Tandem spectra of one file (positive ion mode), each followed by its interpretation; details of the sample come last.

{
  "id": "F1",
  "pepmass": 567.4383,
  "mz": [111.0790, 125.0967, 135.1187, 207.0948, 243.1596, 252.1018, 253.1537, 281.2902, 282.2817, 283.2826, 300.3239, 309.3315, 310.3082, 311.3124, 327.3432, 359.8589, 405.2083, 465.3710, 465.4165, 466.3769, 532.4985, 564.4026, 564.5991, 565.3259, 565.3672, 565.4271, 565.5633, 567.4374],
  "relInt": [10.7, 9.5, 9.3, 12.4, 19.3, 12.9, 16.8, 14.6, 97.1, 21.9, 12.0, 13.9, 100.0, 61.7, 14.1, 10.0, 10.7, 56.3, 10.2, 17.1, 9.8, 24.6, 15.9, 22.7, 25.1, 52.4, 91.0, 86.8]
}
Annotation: Best ion formula, uncertain: C35H60NaO4+. This scan alone may not settle the call. Some main peaks are unassigned, so the spectrum may be mixed. Observed at 760 s.

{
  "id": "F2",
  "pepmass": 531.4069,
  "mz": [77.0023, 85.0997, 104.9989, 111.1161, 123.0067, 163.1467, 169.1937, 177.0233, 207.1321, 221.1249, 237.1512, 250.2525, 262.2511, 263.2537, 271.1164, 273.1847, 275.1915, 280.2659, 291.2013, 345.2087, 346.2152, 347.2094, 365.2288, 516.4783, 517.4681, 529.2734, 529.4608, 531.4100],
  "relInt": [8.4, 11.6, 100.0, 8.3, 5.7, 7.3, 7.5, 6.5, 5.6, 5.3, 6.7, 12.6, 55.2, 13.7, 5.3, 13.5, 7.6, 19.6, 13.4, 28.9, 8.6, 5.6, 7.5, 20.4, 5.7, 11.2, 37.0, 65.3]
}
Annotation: Small ions: 169.1937 C12H25+, 163.1467 C12H19+, 111.1161 C8H15+. Formula: undetermined. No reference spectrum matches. Observed at 751 s.

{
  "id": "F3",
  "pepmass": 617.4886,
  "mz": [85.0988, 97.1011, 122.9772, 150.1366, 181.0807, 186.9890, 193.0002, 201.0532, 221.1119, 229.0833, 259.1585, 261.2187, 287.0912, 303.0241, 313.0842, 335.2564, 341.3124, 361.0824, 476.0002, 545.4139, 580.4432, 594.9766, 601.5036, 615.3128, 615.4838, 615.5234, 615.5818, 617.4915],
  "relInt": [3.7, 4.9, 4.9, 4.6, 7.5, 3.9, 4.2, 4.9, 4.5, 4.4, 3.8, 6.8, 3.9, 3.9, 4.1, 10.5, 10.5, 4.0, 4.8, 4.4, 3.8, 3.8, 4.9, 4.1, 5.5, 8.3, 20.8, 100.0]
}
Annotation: Small ions: 97.1011 C7H13+. Formula: undetermined. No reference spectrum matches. Observed at 761 s.

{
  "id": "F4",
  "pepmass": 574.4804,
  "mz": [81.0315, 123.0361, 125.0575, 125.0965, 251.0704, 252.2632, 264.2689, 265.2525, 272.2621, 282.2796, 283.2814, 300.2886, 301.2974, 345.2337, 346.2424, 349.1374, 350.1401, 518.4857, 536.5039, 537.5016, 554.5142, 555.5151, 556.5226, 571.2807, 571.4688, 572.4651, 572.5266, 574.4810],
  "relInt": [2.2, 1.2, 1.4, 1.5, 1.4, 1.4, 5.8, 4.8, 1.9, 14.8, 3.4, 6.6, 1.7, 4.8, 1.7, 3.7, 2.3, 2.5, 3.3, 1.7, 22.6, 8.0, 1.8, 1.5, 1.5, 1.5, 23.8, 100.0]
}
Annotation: Best ion formula, uncertain: C36H64NO4+. This scan alone may not settle the call. Observed at 749 s.

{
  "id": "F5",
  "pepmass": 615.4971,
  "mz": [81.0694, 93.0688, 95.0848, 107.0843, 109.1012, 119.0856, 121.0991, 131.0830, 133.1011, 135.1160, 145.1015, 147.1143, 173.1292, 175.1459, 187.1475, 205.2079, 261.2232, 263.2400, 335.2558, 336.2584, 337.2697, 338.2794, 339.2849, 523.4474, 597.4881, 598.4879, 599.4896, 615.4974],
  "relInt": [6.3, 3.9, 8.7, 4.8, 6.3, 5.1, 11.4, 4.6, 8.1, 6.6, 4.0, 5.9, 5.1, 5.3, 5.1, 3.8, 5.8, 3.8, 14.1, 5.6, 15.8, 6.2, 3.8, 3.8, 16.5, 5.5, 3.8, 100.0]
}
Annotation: Main product ions: 335.2558 C21H35O3+, 133.1011 C10H13+, 95.0848 C7H11+. The ion is C39H67O5+. Observed at 742 s.

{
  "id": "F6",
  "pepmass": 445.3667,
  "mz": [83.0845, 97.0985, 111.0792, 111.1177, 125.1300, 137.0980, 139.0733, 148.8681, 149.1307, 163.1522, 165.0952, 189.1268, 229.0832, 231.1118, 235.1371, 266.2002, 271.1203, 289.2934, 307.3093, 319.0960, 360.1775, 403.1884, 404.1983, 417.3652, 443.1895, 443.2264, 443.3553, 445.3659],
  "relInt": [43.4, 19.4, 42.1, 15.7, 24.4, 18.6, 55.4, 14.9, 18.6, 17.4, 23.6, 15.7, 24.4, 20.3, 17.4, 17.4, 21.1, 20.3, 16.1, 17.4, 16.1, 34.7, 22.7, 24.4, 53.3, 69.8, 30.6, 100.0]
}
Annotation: Peaks explained: 111.0792 C7H11O+, 83.0845 C6H11+. Best ion formula, uncertain: C29H49O3+. Some main peaks are unassigned, so the spectrum may be mixed. Observed at 762 s.

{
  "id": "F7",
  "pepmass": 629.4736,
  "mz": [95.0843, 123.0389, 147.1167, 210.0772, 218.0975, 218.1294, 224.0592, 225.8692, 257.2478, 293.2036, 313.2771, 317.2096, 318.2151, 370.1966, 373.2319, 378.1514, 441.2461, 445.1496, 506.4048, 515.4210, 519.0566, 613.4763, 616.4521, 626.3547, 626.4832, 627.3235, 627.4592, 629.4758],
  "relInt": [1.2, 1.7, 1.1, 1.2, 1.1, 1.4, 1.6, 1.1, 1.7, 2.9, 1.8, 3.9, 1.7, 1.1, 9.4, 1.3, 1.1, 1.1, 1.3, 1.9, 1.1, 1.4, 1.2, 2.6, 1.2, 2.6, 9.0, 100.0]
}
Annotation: Small ions: 147.1167 C11H15+, 95.0843 C7H11+. Formula: undetermined. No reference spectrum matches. Observed at 746 s.

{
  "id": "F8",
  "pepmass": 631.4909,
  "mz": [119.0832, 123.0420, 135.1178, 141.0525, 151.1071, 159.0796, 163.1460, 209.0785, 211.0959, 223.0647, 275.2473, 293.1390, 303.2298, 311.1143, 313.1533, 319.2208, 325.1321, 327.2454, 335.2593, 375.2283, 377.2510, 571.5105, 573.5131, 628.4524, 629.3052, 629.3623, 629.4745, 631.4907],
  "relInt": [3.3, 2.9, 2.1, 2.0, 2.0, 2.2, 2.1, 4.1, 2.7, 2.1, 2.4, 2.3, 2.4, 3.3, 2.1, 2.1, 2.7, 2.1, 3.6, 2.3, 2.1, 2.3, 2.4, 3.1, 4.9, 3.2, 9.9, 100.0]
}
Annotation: Best ion formula, uncertain: C39H67O6+. This scan alone may not settle the call. Observed at 764 s.

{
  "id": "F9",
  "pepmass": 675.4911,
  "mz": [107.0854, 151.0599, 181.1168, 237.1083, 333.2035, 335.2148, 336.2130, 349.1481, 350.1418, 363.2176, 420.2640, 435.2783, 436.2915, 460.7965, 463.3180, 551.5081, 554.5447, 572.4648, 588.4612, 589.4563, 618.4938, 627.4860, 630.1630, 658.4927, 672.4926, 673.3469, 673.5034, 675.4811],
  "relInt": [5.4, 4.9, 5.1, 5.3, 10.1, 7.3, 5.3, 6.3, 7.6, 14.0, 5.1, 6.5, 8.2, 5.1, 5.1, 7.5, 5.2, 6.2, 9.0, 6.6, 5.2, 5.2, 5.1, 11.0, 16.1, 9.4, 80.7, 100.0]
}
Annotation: Best ion formula, uncertain: C37H68N2NaO7+. Another ion of the same compound would help confirm this. Observed at 747 s.

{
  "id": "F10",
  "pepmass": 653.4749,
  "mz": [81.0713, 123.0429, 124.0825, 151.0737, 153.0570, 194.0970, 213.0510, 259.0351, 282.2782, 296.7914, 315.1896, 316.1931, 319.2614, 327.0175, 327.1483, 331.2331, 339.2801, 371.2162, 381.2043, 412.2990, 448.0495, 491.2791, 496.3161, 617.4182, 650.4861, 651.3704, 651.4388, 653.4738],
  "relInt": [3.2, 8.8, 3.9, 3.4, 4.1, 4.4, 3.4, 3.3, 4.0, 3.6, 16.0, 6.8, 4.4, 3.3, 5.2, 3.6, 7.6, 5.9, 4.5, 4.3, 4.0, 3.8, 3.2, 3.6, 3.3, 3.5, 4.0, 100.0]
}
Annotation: Best ion formula, uncertain: C39H66NaO6+. Another ion of the same compound would help confirm this. Observed at 759 s.

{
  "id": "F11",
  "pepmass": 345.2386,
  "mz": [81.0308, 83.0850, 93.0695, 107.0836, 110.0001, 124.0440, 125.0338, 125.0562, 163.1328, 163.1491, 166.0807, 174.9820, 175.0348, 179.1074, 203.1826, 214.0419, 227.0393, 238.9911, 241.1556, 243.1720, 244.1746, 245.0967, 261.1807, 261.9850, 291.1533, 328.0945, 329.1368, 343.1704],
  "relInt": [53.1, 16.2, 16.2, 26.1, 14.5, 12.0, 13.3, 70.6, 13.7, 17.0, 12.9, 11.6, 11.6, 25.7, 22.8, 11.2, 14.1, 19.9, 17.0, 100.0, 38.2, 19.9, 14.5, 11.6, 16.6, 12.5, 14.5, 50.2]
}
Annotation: Best ion formula, uncertain: C20H34NaO3+. Observed at 743 s.

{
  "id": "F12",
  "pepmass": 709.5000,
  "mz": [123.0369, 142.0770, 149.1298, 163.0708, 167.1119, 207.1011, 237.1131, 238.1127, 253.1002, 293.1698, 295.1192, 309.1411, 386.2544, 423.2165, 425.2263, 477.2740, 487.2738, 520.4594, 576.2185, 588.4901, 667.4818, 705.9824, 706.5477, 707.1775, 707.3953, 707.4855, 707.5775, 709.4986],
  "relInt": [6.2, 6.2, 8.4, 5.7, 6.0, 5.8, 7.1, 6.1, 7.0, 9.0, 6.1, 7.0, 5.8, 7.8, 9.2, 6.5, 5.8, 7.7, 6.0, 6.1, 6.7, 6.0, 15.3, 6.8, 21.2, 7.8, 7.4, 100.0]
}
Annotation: Best ion formula, uncertain: C42H70NaO7+. Another ion of the same compound would help confirm this. Observed at 765 s.

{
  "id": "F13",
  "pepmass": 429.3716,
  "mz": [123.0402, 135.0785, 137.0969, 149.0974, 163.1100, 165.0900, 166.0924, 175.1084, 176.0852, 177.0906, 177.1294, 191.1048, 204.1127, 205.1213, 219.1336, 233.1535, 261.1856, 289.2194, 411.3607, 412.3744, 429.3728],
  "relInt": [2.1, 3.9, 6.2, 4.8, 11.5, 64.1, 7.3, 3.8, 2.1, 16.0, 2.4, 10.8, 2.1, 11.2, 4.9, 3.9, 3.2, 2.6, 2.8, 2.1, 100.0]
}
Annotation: The ion is C29H49O2+. This scan alone may not settle the call. Observed at 743 s.
Candidates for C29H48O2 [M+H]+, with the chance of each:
  Cc1c(C)c2c(c(C)c1O)C=CC(C)(CCCC(C)CCCC(C)CCCC(C)C)O2 0.24
  C=C(C)C(CCC(C)CCCC(C)C)CCC1(C)CCc2c(C)c(O)c(C)c(C)c2O1 0.04
  other 0.72

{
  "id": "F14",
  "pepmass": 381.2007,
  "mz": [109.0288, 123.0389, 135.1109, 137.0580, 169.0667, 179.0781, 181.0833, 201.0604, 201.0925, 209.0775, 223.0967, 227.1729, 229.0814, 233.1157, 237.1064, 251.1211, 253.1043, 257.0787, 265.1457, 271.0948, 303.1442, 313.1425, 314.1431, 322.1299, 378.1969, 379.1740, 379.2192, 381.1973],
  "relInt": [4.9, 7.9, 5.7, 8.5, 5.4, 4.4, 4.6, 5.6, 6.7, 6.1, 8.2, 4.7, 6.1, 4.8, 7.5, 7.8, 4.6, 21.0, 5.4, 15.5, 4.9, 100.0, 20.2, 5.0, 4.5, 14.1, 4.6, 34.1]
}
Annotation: Best ion formula, uncertain: C22H30NaO4+. This scan alone may not settle the call. Observed at 757 s.

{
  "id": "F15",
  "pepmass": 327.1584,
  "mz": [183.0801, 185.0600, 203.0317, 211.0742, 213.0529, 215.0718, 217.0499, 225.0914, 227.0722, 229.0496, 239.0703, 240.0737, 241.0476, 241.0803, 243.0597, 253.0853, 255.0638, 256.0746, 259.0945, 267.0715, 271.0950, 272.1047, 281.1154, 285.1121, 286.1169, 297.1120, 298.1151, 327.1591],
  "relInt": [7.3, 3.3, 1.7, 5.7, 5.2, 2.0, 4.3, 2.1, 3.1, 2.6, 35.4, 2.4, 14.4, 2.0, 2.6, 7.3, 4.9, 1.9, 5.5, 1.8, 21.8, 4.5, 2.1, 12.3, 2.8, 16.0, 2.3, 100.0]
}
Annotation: Neutral losses: C4H8 to 271.0950, C5H8 to 259.0945. Likely formula C20H22O4 ([M+H]+, ion C20H23O4+). Observed at 741 s.
Candidates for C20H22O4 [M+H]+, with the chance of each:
  Dentatin, C=CC(C)(C)c1c2c(c(OC)c3ccc(=O)oc13)C=CC(C)(C)O2 0.29
  C=CC(C)(C)c1c(OC)c2c(c3ccc(=O)oc13)OC(C)(C)C=C2 0.17
  other 0.54

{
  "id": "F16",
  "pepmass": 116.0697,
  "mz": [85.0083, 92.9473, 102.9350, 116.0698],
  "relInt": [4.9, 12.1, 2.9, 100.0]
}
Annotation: The ion is C5H10NO2+. This scan alone may not settle the call. Observed at 757 s.

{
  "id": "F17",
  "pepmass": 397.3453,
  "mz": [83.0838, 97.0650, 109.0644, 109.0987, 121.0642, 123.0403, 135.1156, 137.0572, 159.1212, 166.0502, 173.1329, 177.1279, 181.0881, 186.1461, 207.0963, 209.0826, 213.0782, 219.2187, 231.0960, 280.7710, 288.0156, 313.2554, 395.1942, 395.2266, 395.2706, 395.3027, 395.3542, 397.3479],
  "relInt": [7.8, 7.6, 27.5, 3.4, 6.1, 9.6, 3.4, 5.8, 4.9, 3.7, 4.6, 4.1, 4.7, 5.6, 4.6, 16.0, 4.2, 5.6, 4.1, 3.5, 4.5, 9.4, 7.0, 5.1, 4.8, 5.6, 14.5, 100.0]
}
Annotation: Small ions: 121.0642 C8H9O+, 109.0644 C7H9O+, 97.0650 C6H9O+. Formula: undetermined. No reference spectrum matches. Observed at 742 s.

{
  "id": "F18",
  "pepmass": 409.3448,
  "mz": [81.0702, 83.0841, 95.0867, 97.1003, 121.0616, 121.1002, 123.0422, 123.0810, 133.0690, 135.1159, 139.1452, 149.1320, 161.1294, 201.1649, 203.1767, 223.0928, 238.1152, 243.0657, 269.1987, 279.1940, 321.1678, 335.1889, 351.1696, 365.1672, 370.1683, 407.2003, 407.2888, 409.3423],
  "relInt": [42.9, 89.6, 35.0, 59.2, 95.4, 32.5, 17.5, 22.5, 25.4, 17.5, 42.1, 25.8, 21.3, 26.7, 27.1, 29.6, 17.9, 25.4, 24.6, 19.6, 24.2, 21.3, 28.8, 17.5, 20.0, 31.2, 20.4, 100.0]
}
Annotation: Best ion formula, uncertain: C29H45O+. This scan alone may not settle the call. Some main peaks are unassigned, so the spectrum may be mixed. Observed at 758 s.

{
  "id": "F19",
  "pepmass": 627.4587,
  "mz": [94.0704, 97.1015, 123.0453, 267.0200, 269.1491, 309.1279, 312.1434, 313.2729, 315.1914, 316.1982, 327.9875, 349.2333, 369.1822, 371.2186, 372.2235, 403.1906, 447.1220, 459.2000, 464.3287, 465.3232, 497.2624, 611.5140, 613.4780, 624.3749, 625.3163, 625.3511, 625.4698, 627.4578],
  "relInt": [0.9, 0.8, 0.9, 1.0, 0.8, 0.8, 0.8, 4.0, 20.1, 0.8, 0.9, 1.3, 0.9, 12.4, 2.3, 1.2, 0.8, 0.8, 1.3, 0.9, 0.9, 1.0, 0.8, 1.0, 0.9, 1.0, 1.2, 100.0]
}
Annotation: Fragment formulas: 371.2186 C21H32NaO4+, 315.1914 C18H28NaO3+. Best ion formula, uncertain: C37H64NaO6+. Observed at 755 s.

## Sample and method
Species: Citrus sinensis
Mass spectrometer: maXis 4G
Preparation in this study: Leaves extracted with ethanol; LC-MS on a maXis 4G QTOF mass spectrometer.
Run details: extract: ethanol; method: maXis 4G LC-MS; material: leaf
Dataset: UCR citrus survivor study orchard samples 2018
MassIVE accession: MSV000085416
